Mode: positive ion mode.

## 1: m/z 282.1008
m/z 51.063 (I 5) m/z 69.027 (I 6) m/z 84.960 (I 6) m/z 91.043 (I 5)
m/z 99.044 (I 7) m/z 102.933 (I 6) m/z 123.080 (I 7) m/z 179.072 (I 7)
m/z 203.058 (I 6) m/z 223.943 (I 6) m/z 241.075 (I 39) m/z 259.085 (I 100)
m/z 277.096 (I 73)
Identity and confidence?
Reads as metal adduct ion. tR 223 s.

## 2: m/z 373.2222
m/z 67.016 (I 8) m/z 81.070 (I 5)(C6H9+) m/z 89.060 (I 81)(C4H9O2+) m/z 95.086 (I 23)(C7H11+)
m/z 107.086 (I 14)(C8H11+) m/z 109.101 (I 88)(C8H13+) m/z 119.085 (I 46)(C9H11+) m/z 121.101 (I 12)(C9H13+)
m/z 123.081 (I 8)(C8H11O+) m/z 133.086 (I 34)(C6H13O3+) m/z 133.101 (I 11)(C10H13+) m/z 135.117 (I 100)(C10H15+)
m/z 137.096 (I 24)(C9H13O+) m/z 151.113 (I 7)(C10H15O+) m/z 151.148 (I 10)(C11H19+) m/z 155.107 (I 6)(C9H15O2+)
m/z 175.148 (I 75)(C13H19+ (C6H14O7 lost)) m/z 193.158 (I 90)(C13H21O+ (C6H12O6 lost)) m/z 211.169 (I 73)(C13H23O2+ (C6H10O5 lost)) m/z 231.141 (I 5)
m/z 309.277 (I 7) m/z 311.186 (I 5)(C17H27O5+ (C2H6O2 lost))
What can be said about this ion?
C19H33O7+; most likely C19H32O7 as [M+H]+. No structure assigned. Likely class: Fatty Acyls. tR 195 s.
Chance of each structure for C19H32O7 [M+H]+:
- CC1=CC(=O)CC(C)(C)C1CCC(C)OC1OC(CO)C(O)C(O)C1O: 12%
- other: 88%

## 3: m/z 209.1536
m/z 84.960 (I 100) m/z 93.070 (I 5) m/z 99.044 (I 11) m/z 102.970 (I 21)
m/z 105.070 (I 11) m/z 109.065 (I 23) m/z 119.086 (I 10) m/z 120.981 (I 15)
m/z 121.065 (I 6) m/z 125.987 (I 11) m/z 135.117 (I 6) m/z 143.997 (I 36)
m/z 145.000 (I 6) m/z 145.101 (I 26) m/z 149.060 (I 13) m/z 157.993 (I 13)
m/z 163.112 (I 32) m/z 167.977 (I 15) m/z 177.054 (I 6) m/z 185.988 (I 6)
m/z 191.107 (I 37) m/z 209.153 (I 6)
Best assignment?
Best ion formula, uncertain: C13H21O2+. Some main peaks are unassigned, so the spectrum may be mixed. tR 196 s.

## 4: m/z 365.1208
m/z 59.910 (I 4) m/z 87.044 (I 25)(C4H7O2+) m/z 89.060 (I 19)(C4H9O2+) m/z 323.729 (I 6)
m/z 353.995 (I 5) m/z 365.121 (I 100)(C16H22NaO8+ precursor)
Identity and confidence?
C16H22NaO8+; most likely C16H22O8 as [M+Na]+. No structure assigned. This scan alone may not settle the call. tR 184 s.
Chance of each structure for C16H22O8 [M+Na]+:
- bis[2-(2-hydroxyethoxy)ethyl] benzene-1,2-dicarboxylate, O=C(OCCOCCO)c1ccccc1C(=O)OCCOCCO: 20%
- bis[2-(2-hydroxyethoxy)ethyl] benzene-1,4-dicarboxylate, O=C(OCCOCCO)c1ccc(C(=O)OCCOCCO)cc1: 9%
- bis(2,2-dimethoxyethyl) benzene-1,4-dicarboxylate, COC(COC(=O)c1ccc(C(=O)OCC(OC)OC)cc1)OC: 6%
- bis(2,2-dimethoxyethyl) benzene-1,2-dicarboxylate, COC(COC(=O)c1ccccc1C(=O)OCC(OC)OC)OC: 5%
- other: 60%

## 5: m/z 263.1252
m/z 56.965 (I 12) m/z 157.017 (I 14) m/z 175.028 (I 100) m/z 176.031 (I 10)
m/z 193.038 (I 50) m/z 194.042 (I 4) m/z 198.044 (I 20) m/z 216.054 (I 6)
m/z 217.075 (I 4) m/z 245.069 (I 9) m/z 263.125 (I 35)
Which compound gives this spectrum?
Best ion formula, uncertain: C13H20NaO4+. This ion alone may not settle the call. Some main peaks are unassigned, so the spectrum may be mixed. tR 192 s.

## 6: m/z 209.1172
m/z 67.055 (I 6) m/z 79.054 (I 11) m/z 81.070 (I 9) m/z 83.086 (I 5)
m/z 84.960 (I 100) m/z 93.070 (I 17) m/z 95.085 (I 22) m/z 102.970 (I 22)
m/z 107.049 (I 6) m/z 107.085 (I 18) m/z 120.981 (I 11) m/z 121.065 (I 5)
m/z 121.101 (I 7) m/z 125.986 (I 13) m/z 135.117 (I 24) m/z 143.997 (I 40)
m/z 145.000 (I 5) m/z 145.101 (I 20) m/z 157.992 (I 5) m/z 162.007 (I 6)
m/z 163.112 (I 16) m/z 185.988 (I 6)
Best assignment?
The ion is C12H17O3+. Some main peaks are unassigned, so the spectrum may be mixed. tR 233 s.

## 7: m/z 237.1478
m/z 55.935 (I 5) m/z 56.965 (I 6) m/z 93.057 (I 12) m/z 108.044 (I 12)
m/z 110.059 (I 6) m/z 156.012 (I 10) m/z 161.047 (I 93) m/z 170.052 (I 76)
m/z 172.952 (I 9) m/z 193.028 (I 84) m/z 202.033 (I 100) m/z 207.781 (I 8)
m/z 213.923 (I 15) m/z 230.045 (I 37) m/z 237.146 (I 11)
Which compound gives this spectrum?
Best ion formula, uncertain: C14H21O3+. This scan alone may not settle the call. Some main peaks are unassigned, so the spectrum may be mixed. tR 215 s.

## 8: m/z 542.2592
m/z 75.048 (I 4) m/z 122.037 (I 5) m/z 133.064 (I 36)(C9H9O+) m/z 137.060 (I 100)(C8H9O2+)
m/z 151.075 (I 8)(C9H11O2+) m/z 163.075 (I 57)(C10H11O2+) m/z 203.106 (I 6)(C13H15O2+) m/z 281.193 (I 5)
m/z 295.132 (I 18)(C19H19O3+) m/z 327.158 (I 26) m/z 328.911 (I 5) m/z 346.070 (I 4)
m/z 396.417 (I 4)
Identity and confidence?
Tentatively Secoisolariciresinol monoglucoside, COc1cc(CC(CO)C(COC2OC(CO)C(O)C(O)C2O)Cc2ccc(O)c(OC)c2)ccc1O or a related isomer (C26H36O11, [M+NH4]+). Likely class: Lignan glycosides. tR 188 s.
Chance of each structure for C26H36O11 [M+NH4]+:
- Secoisolariciresinol monoglucoside, COc1cc(CC(CO)C(COC2OC(CO)C(O)C(O)C2O)Cc2ccc(O)c(OC)c2)ccc1O: 53%
- COc1cc(CC(CO)C(CO)Cc2ccc(OC3OC(CO)C(O)C(O)C3O)c(OC)c2)ccc1O: 10%
- other: 37%

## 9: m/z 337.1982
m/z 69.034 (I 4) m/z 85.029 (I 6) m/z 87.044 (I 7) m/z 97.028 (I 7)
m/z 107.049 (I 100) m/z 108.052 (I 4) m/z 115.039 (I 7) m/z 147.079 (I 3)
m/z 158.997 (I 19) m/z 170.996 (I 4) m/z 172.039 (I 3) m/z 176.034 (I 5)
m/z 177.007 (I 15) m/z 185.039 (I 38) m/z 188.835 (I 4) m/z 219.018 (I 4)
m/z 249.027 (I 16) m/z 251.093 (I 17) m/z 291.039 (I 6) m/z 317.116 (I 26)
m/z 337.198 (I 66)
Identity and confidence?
Best ion formula, uncertain: C17H30NaO5+. tR 230 s.

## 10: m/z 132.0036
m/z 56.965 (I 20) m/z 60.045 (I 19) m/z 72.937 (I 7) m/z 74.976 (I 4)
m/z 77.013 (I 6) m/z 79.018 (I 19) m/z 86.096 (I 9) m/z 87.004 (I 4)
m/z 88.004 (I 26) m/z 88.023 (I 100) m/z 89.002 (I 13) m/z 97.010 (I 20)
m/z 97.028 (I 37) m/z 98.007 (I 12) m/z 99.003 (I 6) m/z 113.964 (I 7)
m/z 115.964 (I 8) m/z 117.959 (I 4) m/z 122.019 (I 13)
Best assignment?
No confident formula. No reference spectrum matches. tR 232 s.

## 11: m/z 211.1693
m/z 71.049 (I 12)(C4H7O+ (C9H16O lost)) m/z 81.070 (I 13)(C6H9+ (C7H14O2 lost)) m/z 85.065 (I 9)(C5H9O+ (C8H14O lost)) m/z 88.953 (I 9)
m/z 93.070 (I 9)(C7H9+ (C6H14O2 lost)) m/z 95.085 (I 15)(C7H11+ (C6H12O2 lost)) m/z 99.044 (I 48)(C5H7O2+ (C8H16 lost)) m/z 105.033 (I 61)
m/z 105.070 (I 8)(C8H9+ (C5H14O2 lost)) m/z 107.085 (I 8)(C8H11+ (C5H12O2 lost)) m/z 119.086 (I 18) m/z 121.101 (I 7)(C9H13+ (C4H10O2 lost))
m/z 123.080 (I 5)(C8H11O+ (C5H12O lost)) m/z 123.117 (I 7)(C9H15+ (C4H8O2 lost)) m/z 133.101 (I 20)(C10H13+ (C3H10O2 lost)) m/z 135.117 (I 41)(C10H15+ (C3H8O2 lost))
m/z 141.091 (I 8)(C8H13O2+ (C5H10 lost)) m/z 147.117 (I 14)(C11H15+ (C2H8O2 lost)) m/z 149.060 (I 100) m/z 150.063 (I 4)
m/z 175.112 (I 4) m/z 175.148 (I 24)(C13H19+ (2 H2O lost))
What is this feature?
C13H23O2+; most likely C13H22O2 as [M+H]+. No structure assigned. tR 242 s.

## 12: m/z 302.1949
m/z 50.935 (I 7) m/z 56.996 (I 5)(C2HO2+) m/z 84.960 (I 16) m/z 85.029 (I 10)(C4H5O2+)
m/z 88.968 (I 7) m/z 95.086 (I 9)(C7H11+) m/z 96.100 (I 7) m/z 99.044 (I 6)(C5H7O2+)
m/z 105.070 (I 7)(C8H9+ (C7H19NO5 lost)) m/z 109.065 (I 8)(C7H9O+ (C8H19NO4 lost)) m/z 119.138 (I 7) m/z 137.060 (I 10)(C8H9O2+ (C7H19NO3 lost))
m/z 151.039 (I 9)(C8H7O3+ (C7H21NO2 lost)) m/z 155.106 (I 9)(C9H15O2+ (C6H13NO3 lost)) m/z 163.112 (I 11)(C11H15O+ (C4H13NO4 lost)) m/z 187.942 (I 7)
m/z 209.117 (I 79)(C12H17O3+ (C3H11NO2 lost)) m/z 249.148 (I 16)(C15H21O3+ (2 H2O + NH3 lost)) m/z 256.882 (I 11) m/z 259.887 (I 7)
m/z 267.158 (I 100)(C15H23O4+ (H2O + NH3 lost))
Best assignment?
Best ion formula, uncertain: C15H28NO5+. tR 189 s.

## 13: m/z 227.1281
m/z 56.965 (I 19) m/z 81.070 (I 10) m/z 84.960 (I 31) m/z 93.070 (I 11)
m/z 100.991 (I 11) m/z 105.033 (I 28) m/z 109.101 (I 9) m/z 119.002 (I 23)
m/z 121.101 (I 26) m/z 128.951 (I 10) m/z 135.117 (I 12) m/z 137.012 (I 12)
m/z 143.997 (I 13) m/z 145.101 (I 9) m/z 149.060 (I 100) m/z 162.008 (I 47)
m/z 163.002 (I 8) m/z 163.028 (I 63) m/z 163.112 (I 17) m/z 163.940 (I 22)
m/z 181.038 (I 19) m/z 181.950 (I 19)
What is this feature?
Best ion formula, uncertain: C12H19O4+. Some main peaks are unassigned, so the spectrum may be mixed. tR 200 s.

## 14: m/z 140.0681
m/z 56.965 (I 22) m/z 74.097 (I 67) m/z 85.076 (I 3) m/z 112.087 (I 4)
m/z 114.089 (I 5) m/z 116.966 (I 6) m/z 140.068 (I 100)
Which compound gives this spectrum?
No confident formula. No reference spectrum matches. tR 193 s.

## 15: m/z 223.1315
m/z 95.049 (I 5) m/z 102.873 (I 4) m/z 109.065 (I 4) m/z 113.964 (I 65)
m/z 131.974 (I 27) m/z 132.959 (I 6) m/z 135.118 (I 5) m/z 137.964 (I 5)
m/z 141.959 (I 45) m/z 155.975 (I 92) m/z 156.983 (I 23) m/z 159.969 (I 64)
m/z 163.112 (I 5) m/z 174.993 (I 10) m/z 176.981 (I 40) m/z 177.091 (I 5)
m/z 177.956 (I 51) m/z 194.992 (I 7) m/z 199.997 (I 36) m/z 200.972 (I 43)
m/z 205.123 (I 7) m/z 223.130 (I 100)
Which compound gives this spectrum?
Reads as inorganic or metal-containing ion. tR 175 s.

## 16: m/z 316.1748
m/z 95.085 (I 5)(C7H11+) m/z 99.044 (I 7)(C5H7O2+) m/z 107.049 (I 10)(C7H7O+) m/z 149.060 (I 100)(C9H9O2+ (C6H17NO4 lost))
m/z 235.170 (I 6) m/z 287.131 (I 6)
Which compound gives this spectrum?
Best ion formula, uncertain: C15H26NO6+. tR 225 s.

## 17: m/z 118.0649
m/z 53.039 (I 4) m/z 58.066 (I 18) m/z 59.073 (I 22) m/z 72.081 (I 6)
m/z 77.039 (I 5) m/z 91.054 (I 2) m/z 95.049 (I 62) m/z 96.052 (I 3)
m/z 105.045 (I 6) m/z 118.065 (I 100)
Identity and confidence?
The ion is C8H8N+. tR 201 s.

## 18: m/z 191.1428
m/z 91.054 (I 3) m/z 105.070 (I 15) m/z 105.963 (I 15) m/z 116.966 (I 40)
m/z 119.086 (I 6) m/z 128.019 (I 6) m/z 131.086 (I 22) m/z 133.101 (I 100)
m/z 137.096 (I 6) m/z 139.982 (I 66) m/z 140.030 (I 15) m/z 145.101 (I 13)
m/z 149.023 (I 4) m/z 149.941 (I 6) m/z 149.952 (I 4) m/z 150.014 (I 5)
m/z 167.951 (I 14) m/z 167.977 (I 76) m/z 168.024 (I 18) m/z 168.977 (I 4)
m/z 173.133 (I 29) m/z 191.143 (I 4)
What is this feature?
The ion is C13H19O+. This scan alone may not settle the call. Some main peaks are unassigned, so the spectrum may be mixed. tR 224 s.

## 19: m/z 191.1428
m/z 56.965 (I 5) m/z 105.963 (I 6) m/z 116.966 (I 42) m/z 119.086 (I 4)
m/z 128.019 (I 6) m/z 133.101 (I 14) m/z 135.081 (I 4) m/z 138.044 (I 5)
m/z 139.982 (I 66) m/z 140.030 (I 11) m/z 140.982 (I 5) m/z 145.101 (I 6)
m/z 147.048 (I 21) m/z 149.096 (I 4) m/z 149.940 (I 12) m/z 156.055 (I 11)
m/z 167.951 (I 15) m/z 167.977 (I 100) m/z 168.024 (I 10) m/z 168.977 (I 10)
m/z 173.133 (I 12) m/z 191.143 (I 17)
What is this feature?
The ion is C13H19O+. This scan alone may not settle the call. Some main peaks are unassigned, so the spectrum may be mixed. tR 176 s.

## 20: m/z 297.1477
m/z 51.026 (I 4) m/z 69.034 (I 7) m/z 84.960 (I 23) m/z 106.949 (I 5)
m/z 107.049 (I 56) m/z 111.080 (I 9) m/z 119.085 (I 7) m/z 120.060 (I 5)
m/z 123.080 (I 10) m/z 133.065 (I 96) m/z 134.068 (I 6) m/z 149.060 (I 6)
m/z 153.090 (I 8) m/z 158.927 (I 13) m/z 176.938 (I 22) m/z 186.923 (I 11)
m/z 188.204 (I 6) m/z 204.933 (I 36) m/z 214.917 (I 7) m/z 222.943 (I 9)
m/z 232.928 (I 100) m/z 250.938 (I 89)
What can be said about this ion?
Best ion formula, uncertain: C19H21O3+. Some main peaks are unassigned, so the spectrum may be mixed. tR 235 s.

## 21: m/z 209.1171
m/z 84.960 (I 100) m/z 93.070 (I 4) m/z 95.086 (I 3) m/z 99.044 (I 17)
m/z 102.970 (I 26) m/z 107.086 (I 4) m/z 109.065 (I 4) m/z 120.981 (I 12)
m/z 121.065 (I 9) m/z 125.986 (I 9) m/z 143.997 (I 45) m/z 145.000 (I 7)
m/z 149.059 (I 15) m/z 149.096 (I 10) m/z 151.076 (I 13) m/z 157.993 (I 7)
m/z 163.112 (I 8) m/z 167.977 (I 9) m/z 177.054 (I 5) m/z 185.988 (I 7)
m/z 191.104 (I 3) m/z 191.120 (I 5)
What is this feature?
The ion is C12H17O3+. This scan alone may not settle the call. Some main peaks are unassigned, so the spectrum may be mixed. tR 197 s.

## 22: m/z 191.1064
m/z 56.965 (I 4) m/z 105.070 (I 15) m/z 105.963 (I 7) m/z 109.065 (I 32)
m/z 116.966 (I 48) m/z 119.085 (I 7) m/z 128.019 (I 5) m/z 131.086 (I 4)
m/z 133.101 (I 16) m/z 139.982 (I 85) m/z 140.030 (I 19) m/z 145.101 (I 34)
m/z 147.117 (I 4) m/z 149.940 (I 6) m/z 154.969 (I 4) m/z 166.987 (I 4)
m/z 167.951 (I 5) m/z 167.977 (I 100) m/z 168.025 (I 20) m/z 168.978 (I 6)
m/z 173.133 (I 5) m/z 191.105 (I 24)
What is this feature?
The ion is C12H15O2+. This scan alone may not settle the call. Some main peaks are unassigned, so the spectrum may be mixed. tR 206 s.

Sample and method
MS platform: Q Exactive
Sample: run type: blank; method: C18 RP-UHPLC Q Exactive positive
Data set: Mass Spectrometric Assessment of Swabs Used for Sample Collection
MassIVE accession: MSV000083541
